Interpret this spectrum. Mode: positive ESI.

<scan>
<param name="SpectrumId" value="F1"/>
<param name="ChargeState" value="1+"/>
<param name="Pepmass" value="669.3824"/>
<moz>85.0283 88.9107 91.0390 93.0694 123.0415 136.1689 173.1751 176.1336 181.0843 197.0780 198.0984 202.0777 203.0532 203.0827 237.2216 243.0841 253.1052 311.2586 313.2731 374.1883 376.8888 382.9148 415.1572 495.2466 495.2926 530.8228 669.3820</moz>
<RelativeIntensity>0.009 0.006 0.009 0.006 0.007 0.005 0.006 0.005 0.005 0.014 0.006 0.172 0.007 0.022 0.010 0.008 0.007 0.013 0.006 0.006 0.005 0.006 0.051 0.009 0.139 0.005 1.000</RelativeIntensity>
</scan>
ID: Tentative formulas, best first: C33H58NaO12+ (score 0.24, explains 84%). Fragments with one fitting formula: 91.0390 C3H7O3+. RT 615 s.

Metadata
Listed for the study as a whole: Synechococcus, environmental samples
Acquired on: Orbitrap Exploris 480
Study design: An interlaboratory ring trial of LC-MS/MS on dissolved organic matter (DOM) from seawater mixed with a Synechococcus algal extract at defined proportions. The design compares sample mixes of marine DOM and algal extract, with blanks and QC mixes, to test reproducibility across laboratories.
This injection: method: Pos mode, MS2, Orbitrap Exploris 480, C18; material: algal extract only
Title: DOM Interlab Ring Trial LCMS - Lab 26
MassIVE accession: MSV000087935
